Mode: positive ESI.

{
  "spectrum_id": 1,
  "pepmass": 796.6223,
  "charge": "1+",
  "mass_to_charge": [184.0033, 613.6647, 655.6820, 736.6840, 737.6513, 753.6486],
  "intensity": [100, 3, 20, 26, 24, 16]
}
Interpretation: Ion formula probably C46H87NO7P+. A better scan would help confirm this. Retention time: 3759 s.

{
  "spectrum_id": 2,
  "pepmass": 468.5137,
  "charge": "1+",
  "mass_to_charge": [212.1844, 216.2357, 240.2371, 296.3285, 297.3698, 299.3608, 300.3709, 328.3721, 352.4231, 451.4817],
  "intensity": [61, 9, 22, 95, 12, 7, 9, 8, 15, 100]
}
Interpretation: Ion formula probably C31H66NO+. Retention time: 3782 s.

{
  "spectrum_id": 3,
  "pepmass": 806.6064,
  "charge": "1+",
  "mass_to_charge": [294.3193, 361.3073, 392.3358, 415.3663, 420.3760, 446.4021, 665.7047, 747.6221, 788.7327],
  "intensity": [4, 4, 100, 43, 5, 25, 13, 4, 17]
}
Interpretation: The ion is C47H85NO7P+. A better scan would help confirm this. Retention time: 3710 s.

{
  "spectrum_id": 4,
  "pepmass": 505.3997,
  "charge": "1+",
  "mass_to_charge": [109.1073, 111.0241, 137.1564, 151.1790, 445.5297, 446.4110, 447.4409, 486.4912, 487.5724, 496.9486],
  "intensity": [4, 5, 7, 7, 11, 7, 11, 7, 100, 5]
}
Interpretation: Ion formula probably C30H53N2O4+. A better scan would help confirm this. Some main peaks are unassigned, so the spectrum may be mixed. Retention time: 3762 s.

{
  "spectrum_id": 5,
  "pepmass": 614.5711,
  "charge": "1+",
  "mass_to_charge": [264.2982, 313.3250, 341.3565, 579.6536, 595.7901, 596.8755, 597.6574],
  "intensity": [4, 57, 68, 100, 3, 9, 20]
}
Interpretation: Ion formula probably C37H76NO5+. A better scan would help confirm this. Some main peaks are unassigned, so the spectrum may be mixed. Retention time: 3797 s.

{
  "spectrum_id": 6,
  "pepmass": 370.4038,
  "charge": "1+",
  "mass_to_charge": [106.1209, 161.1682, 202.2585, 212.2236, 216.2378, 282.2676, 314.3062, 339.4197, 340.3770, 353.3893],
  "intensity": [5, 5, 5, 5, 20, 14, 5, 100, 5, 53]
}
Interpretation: The ion is C24H52NO+. A better scan would help confirm this. Some main peaks are unassigned, so the spectrum may be mixed. Retention time: 3788 s.

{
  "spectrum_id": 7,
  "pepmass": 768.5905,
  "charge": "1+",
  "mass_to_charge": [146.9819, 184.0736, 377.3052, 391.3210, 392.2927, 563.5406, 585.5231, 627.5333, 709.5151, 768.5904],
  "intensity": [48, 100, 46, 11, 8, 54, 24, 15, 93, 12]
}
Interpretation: Tentatively the lipid PC 36:2 (C44H84NO8P, [M+H-H2O]+). A better scan would help confirm this. Retention time: 3717 s.
Peak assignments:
184.0736 C5H15NO4P+
377.3052 C24H41O3+
391.3210 C25H43O3+
392.2927 C20H43NO4P+
563.5406 C37H71O3+
585.5231 C39H69O3+
627.5333 C41H71O4+
709.5151 C41H74O7P+ (C3H9N lost)
768.5904 C44H83NO7P+ (precursor)

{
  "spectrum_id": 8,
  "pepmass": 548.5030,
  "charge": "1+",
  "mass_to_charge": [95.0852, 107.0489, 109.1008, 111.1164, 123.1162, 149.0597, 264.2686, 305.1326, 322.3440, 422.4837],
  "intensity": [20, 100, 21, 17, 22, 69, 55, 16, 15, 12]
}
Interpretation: Ion formula probably C35H66NO3+. A better scan would help confirm this. Retention time: 3729 s.
Chance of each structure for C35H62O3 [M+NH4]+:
Irganox 1076, CCCCCCCCCCCCCCCCCCOC(=O)CCc1cc(C(C)(C)C)c(O)c(C(C)(C)C)c1, p=0.10
hexacosyl 3-(4-hydroxyphenyl)propanoate, CCCCCCCCCCCCCCCCCCCCCCCCCCOC(=O)CCc1ccc(O)cc1, p=0.03
not listed, p=0.87
Peak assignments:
95.0852 C7H11+
107.0489 C7H7O+
109.1008 C8H13+
111.1164 C8H15+
123.1162 C9H15+
149.0597 C9H9O2+
264.2686 C18H34N+

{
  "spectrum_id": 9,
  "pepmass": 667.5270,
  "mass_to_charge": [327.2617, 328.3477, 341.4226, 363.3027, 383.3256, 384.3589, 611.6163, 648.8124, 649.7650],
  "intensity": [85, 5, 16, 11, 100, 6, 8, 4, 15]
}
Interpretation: The ion is C41H72NaO5+. A better scan would help confirm this. Retention time: 3703 s.

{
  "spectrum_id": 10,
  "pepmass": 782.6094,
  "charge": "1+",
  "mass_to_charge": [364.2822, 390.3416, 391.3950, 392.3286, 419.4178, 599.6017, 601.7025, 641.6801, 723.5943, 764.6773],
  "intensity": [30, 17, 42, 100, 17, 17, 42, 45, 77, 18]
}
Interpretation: Ion formula probably C45H85NO7P+. A better scan would help confirm this. Retention time: 3753 s.
Peak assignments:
391.3950 C27H51O+
392.3286 C21H47NO3P+
599.6017 C41H77NO+•
723.5943 C43H82NO5P+•

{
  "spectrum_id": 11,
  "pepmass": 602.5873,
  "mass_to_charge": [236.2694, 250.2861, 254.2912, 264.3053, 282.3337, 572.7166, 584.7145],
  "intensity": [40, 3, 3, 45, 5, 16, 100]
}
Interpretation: The ion is C40H76NO2+. A better scan would help confirm this. Some main peaks are unassigned, so the spectrum may be mixed. Retention time: 3702 s.

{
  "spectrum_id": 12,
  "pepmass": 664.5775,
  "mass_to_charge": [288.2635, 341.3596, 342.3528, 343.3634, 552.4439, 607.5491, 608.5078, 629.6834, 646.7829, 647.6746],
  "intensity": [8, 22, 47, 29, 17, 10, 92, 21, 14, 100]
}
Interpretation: Ion formula probably C41H76NO5+. The selected precursor is its M+2 isotope peak. Retention time: 3703 s.

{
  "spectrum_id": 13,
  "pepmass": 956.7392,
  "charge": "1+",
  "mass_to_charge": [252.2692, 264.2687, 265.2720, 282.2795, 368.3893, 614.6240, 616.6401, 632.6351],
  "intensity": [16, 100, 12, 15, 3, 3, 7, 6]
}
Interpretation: Tentatively the lipid Hex2Cer 42:1;O2 (C54H103NO13, [M+H-H2O]+). Retention time: 3746 s.
Peak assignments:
252.2692 C17H34N+
264.2687 C18H34N+
282.2795 C18H36NO+
616.6401 C42H82NO+
632.6351 C42H82NO2+

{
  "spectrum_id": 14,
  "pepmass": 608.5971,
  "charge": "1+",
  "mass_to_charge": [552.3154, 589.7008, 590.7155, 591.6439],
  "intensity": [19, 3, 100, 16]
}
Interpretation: Ion formula probably C39H78NO3+. This ion alone may not settle the call. Some main peaks are unassigned, so the spectrum may be mixed. Retention time: 3777 s.

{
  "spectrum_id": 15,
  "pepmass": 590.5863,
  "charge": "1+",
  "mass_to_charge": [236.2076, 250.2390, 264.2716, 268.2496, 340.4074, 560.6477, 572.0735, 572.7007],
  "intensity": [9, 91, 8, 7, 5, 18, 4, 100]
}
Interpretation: The ion is C39H76NO2+. A better scan would help confirm this. Some main peaks are unassigned, so the spectrum may be mixed. Retention time: 3776 s.

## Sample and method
Organism or sample type: Homo sapiens
Mass spectrometer: LTQ Orbitrap Velos
Method: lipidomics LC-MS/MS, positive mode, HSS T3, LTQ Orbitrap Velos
Material: primary lung fibroblasts
Treatment: mock infection (no virus)
Time: 48 h
Study: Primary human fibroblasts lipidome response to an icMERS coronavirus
